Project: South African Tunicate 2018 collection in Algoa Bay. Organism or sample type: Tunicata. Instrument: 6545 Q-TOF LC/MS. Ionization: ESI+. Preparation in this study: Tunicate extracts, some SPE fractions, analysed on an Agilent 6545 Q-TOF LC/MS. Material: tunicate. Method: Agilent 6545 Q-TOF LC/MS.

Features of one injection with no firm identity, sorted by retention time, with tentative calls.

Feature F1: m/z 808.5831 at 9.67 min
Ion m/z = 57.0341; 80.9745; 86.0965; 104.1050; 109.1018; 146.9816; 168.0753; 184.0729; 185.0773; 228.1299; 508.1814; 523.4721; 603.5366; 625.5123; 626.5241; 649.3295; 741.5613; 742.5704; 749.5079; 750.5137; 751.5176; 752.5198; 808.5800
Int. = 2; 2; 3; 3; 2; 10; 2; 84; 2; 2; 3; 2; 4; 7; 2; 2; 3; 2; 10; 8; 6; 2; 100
label = -; -; -; -; -; -; -; C5H15NO4P+; -; -; -; -; -; -; -; -; -; -; C43H74O8P+ loss of C3H9N; -; -; -; C46H83NO8P+ (precursor)
ID: Tentatively the lipid PC 38:5 (C46H82NO8P, [M+H]+). A better scan would help confirm this.

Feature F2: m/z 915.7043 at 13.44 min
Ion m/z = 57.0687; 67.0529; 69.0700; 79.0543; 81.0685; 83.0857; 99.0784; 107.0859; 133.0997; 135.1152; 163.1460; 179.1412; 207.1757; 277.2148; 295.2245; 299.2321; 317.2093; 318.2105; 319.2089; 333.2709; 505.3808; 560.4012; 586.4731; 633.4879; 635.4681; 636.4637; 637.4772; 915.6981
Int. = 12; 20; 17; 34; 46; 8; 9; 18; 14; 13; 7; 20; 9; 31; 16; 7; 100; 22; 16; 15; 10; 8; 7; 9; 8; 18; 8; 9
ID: Fragments with one fitting formula: 107.0859 C8H11+, 83.0857 C6H11+, 79.0543 C6H7+, 69.0700 C5H9+. Formula: undetermined. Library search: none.

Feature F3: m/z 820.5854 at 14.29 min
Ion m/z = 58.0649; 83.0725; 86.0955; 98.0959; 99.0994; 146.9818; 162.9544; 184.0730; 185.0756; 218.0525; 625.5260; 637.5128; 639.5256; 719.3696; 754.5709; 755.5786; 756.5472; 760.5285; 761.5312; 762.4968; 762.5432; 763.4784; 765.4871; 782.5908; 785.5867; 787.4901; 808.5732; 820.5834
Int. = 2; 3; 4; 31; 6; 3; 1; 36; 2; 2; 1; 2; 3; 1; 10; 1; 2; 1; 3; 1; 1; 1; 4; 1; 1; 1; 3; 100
label = C3H8N+; -; C5H12N+; C6H12N+; -; -; -; C5H15NO4P+; -; -; -; -; -; -; C43H81NO7P+ loss of C4H2O; -; -; -; -; -; -; -; -; -; -; -; -; C47H83NO8P+ (precursor)
ID: C47H83NO8P+; most likely C47H82NO8P as [M+H]+. No structure assigned.

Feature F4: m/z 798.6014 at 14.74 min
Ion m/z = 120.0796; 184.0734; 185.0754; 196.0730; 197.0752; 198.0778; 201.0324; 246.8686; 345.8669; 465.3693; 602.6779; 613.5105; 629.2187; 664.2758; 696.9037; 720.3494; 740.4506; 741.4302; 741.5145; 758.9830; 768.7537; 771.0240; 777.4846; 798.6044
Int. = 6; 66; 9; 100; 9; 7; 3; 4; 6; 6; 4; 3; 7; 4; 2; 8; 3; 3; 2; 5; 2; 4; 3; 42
label = -; -; -; -; -; -; -; -; -; C25H54O5P+; -; -; -; -; -; -; -; -; -; -; -; -; -; C43H86NNaO8P+ (precursor)
ID: Ion formula probably C43H86NNaO8P+. Another ion of the same compound would help confirm this.

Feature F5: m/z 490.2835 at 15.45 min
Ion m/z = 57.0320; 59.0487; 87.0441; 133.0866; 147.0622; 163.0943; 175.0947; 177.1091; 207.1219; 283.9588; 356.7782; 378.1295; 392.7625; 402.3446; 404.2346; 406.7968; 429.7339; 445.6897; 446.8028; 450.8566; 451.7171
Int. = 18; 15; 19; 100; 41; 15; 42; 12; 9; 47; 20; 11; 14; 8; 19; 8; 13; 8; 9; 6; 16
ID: Fragments with one fitting formula: 133.0866 C6H13O3+, 87.0441 C4H7O2+, 59.0487 C3H7O+. Commonly read as 133.0866 (polyethylene glycol unit), though other structures fit. Formula: undetermined. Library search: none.
